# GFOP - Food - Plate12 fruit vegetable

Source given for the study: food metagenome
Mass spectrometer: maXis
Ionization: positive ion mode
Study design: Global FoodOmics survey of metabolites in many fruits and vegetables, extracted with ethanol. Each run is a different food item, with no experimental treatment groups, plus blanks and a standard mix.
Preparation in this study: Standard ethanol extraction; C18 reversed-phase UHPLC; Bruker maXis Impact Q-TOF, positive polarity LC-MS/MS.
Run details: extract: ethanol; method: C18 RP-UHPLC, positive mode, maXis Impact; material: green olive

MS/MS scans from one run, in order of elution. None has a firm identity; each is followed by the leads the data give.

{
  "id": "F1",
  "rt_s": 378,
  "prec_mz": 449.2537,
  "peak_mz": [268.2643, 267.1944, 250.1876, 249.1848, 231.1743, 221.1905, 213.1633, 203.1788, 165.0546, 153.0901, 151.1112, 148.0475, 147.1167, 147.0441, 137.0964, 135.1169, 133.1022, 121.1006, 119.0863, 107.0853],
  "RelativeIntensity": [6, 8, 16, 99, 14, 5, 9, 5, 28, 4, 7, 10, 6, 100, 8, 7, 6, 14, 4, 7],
  "assignment": ["", "C16H27O3+", "", "C16H25O2+", "C16H23O+", "C15H25O+", "C16H21+", "C15H23+", "C9H9O3+", "C9H13O2+", "C10H15O+", "", "C11H15+", "C9H7O2+", "C9H13O+", "C10H15+", "", "C9H13+", "C9H11+", "C8H11+"]
}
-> Likely formula C25H36O7 ([M+H]+, ion C25H37O7+).

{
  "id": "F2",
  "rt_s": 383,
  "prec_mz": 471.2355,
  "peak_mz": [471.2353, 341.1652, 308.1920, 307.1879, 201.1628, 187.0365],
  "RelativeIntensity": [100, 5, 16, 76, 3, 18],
  "assignment": ["C25H36NaO7+ precursor", "", "", "C16H28NaO4+", "C15H21+", "C9H8NaO3+"]
}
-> Likely formula C25H36O7 ([M+Na]+, ion C25H36NaO7+). Likely class: Cinnamic acids and derivatives.

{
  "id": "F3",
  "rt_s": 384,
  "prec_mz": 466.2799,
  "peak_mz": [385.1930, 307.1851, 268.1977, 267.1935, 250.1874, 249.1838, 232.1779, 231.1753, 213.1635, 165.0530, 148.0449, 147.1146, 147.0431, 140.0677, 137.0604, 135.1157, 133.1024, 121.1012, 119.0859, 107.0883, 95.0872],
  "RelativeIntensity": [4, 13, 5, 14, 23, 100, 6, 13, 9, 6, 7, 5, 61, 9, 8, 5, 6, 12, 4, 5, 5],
  "assignment": ["", "", "", "", "", "C16H25O2+", "", "", "C16H21+", "", "", "", "C9H7O2+", "", "C8H9O2+", "C10H15+", "", "C9H13+", "C9H11+", "", ""]
}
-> Ion formula probably C25H40NO7+.

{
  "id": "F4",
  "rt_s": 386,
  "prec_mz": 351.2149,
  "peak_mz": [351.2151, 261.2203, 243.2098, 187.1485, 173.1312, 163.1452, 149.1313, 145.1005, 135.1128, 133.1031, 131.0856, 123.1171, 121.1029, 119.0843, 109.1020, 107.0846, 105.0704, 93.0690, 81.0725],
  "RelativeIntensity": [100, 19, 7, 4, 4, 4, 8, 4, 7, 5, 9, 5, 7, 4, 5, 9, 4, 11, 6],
  "assignment": ["C18H32NaO5+ precursor", "", "", "C14H19+", "", "", "", "C11H13+", "", "", "C10H11+", "C9H15+", "", "", "C8H13+", "C8H11+", "C8H9+", "C7H9+", ""]
}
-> Likely formula C18H32O5 ([M+Na]+, ion C18H32NaO5+). Another ion of the same compound would help confirm this.

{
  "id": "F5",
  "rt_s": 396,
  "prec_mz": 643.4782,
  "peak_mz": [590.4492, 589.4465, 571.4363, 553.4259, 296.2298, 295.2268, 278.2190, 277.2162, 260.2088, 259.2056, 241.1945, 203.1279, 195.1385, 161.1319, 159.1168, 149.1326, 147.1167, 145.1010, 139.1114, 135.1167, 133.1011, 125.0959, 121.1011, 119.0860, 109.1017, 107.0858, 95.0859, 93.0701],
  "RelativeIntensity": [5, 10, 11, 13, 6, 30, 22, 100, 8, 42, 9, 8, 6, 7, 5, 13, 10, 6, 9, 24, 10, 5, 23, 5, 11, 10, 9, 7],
  "assignment": ["", "C36H61O6+", "C36H59O5+", "C36H57O4+", "", "C18H31O3+", "", "C18H29O2+", "", "C18H27O+", "C18H25+", "C10H19O4+", "C12H19O2+", "C12H17+", "C12H15+", "C11H17+", "C11H15+", "C11H13+", "C9H15O+", "C10H15+", "C10H13+", "C8H13O+", "C9H13+", "C9H11+", "C8H13+", "C8H11+", "C7H11+", "C7H9+"]
}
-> Likely formula C36H66O9 ([M+H]+, ion C36H67O9+).

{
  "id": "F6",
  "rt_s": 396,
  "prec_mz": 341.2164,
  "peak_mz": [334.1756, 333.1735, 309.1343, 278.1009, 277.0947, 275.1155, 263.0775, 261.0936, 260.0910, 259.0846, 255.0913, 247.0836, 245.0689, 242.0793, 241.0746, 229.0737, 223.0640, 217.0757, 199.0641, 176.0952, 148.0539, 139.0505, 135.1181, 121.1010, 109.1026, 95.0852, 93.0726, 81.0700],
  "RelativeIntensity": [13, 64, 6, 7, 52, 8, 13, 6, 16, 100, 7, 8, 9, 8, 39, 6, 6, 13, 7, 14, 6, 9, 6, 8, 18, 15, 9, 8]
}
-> By mass alone: 121.1010 C9H13+, 95.0852 C7H11+, 81.0700 C6H9+.

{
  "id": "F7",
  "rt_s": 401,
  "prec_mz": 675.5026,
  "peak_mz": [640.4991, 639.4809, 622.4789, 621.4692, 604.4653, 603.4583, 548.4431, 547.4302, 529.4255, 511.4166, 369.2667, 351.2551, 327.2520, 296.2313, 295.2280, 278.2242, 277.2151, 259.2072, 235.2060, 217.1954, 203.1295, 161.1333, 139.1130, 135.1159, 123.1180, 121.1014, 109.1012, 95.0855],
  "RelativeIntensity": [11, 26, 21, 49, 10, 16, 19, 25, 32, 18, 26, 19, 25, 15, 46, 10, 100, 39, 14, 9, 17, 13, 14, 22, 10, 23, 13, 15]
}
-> Neutral losses: 2 H2O to 639.4809, 3 H2O to 621.4692. By mass alone: 135.1159 C10H15+, 121.1014 C9H13+, 109.1012 C8H13+, 95.0855 C7H11+.

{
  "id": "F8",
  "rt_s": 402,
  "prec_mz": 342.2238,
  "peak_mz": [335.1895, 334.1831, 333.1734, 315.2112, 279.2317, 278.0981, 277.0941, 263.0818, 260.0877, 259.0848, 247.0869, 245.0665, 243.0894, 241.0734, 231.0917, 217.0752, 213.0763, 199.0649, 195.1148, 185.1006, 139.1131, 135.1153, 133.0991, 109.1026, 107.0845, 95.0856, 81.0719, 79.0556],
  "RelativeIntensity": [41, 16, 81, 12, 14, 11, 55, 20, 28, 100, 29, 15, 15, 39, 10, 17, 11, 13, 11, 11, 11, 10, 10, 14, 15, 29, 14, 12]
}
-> Neutral losses: HCN to 315.2112. By mass alone: 95.0856 C7H11+.

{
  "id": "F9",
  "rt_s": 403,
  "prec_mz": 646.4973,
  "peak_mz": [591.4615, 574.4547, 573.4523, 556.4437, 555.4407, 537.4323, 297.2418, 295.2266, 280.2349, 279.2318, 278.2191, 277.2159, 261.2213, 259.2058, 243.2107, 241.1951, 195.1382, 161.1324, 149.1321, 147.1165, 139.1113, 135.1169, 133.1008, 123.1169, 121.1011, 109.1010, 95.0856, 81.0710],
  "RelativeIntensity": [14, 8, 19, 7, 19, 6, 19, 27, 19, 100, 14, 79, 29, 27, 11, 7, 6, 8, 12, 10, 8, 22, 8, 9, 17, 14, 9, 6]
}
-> By mass alone: 161.1324 C12H17+, 149.1321 C11H17+, 147.1165 C11H15+, 135.1169 C10H15+, 133.1008 C10H13+, 123.1169 C9H15+, 121.1011 C9H13+, 109.1010 C8H13+, 95.0856 C7H11+.

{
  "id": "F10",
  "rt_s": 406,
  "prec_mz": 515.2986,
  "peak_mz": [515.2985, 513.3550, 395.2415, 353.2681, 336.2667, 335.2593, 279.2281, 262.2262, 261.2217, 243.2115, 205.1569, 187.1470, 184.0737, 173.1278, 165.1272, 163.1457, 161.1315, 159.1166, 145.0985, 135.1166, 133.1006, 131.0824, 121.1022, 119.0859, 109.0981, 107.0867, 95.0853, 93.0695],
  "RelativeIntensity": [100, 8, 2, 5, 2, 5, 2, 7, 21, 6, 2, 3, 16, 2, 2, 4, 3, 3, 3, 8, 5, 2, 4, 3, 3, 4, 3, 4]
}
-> By mass alone: 165.1272 C11H17O+, 161.1315 C12H17+, 159.1166 C12H15+, 135.1166 C10H15+, 133.1006 C10H13+, 119.0859 C9H11+, 95.0853 C7H11+, 93.0695 C7H9+.

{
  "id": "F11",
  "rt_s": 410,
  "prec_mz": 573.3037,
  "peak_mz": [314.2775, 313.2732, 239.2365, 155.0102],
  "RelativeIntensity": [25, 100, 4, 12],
  "assignment": ["", "C19H37O3+", "C16H31O+", "C3H8O5P+"]
}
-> Likely the lipid LPI 16:0 (C25H49O12P, [M+H]+).

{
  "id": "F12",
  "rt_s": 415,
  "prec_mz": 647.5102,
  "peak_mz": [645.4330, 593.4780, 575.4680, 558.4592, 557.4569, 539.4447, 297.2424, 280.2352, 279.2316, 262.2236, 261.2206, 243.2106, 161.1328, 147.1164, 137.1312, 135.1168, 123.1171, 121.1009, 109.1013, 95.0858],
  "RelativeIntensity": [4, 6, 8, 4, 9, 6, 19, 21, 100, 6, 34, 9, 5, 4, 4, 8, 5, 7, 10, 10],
  "assignment": ["", "C36H65O6+", "C36H63O5+", "", "C36H61O4+", "", "C18H33O3+", "", "C18H31O2+", "", "C18H29O+", "C18H27+", "C12H17+", "C11H15+", "", "C10H15+", "C9H15+", "C9H13+", "C8H13+", "C7H11+"]
}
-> Ion formula probably C36H71O9+.

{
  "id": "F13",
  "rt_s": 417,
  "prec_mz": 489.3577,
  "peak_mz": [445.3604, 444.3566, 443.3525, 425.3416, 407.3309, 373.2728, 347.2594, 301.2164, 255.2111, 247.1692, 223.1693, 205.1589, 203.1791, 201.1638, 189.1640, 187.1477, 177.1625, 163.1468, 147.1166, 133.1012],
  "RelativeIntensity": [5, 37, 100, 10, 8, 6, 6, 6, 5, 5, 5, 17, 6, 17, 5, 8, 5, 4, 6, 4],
  "assignment": ["", "", "C29H47O3+", "C29H45O2+", "C29H43O+", "C24H37O3+", "C22H35O3+", "C20H29O2+", "C19H27+", "C16H23O2+", "C14H23O2+", "C14H21O+", "C15H23+", "C15H21+", "C14H21+", "C14H19+", "", "", "C11H15+", "C10H13+"]
}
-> Tentatively Asiatic Acid, CC1CCC2(C(=O)O)CCC3(C)C(=CCC4C5(C)CC(O)C(O)C(C)(CO)C5CCC43C)C2C1C or a related isomer (C30H48O5, [M+H]+). Likely class: Prenol lipids.
Structure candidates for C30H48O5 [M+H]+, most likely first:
  Asiatic Acid, CC1CCC2(C(=O)O)CCC3(C)C(=CCC4C5(C)CC(O)C(O)C(C)(CO)C5CCC43C)C2C1C (27%)
  bayogenin, CC1(C)CCC2(C(=O)O)CCC3(C)C(=CCC4C5(C)CC(O)C(O)C(C)(CO)C5CCC43C)C2C1 (22%)
  euscaphic acid, CC1CCC2(C(=O)O)CCC3(C)C(=CCC4C5(C)CC(O)C(O)C(C)(C)C5CCC43C)C2C1(C)O (17%)
  CC1C(O)CC2(C(=O)O)CCC3(C)C(=CCC4C5(C)CC(O)C(O)C(C)(C)C5CCC43C)C2C1C (4%)
  other (30%)

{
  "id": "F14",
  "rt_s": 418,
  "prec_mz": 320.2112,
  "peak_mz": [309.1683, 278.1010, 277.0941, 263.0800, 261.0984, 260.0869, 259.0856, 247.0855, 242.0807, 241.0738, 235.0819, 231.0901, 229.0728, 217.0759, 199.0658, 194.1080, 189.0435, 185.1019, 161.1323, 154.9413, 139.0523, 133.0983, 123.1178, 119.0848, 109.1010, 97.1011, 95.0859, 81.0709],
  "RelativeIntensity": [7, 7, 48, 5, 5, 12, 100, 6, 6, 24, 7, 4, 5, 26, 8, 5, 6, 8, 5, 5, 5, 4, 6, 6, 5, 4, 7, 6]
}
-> By mass alone: 161.1323 C12H17+, 119.0848 C9H11+, 95.0859 C7H11+.

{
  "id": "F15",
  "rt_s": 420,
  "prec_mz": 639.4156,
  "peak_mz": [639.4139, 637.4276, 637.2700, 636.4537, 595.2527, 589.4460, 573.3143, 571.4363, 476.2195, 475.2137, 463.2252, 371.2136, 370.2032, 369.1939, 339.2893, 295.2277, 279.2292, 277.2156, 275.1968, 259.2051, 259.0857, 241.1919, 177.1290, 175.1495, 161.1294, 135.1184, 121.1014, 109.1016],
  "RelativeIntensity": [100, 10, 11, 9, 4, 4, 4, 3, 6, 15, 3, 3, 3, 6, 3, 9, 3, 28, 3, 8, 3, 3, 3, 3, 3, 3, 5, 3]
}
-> By mass alone: 121.1014 C9H13+, 109.1016 C8H13+.

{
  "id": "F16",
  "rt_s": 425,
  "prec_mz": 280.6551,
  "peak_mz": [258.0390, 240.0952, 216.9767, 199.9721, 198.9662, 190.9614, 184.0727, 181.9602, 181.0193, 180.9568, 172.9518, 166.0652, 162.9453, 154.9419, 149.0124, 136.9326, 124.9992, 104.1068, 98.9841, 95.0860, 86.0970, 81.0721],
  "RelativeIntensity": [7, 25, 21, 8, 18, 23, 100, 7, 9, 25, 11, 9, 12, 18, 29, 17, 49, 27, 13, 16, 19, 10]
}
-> No confident match or formula.

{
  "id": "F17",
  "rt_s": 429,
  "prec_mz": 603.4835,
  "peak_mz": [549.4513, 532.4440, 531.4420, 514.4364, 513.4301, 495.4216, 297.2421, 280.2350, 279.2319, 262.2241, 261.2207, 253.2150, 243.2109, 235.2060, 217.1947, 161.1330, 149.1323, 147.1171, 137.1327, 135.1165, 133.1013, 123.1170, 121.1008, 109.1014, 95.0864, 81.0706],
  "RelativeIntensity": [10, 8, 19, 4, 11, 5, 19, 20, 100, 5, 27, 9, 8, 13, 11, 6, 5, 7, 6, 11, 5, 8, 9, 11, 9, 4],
  "assignment": ["C34H61O5+", "", "C34H59O4+", "", "C34H57O3+", "", "C18H33O3+", "", "C18H31O2+", "", "C18H29O+", "C16H29O2+", "C18H27+", "C16H27O+", "C16H25+", "C12H17+", "C11H17+", "C11H15+", "C10H17+", "C10H15+", "C10H13+", "C9H15+", "C9H13+", "C8H13+", "", "C6H9+"]
}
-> Likely formula C34H66O8 ([M+H]+, ion C34H67O8+).

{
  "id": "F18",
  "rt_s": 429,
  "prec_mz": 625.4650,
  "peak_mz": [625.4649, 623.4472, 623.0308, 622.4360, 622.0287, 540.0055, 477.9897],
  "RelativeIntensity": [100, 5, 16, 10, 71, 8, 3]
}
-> Ion formula probably C34H66NaO8+. Another ion of the same compound would help confirm this.

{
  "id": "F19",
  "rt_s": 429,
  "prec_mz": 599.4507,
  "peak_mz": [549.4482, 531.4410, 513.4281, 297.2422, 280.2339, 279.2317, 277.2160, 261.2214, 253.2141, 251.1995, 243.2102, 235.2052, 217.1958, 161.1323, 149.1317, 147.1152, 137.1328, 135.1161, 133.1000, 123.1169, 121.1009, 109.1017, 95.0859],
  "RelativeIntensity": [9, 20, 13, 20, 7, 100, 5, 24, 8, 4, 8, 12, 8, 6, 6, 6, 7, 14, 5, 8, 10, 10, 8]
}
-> Candidate ion formulas, none certain: C34H63O8+, score 0.75. The first would be C34H62O8 as [M+H]+. Under C34H63O8+: fragment formulas: 297.2422 C18H33O3+, 279.2317 C18H31O2+, 277.2160 C18H29O2+, 261.2214 C18H29O+, 251.1995 C16H27O2+, 243.2102 C18H27+, 235.2052 C16H27O+, 217.1958 C16H25+, 161.1323 C12H17+, 149.1317 C11H17+, 137.1328 C10H17+, 135.1161 C10H15+, 123.1169 C9H15+, 121.1009 C9H13+, 109.1017 C8H13+, 95.0859 C7H11+.
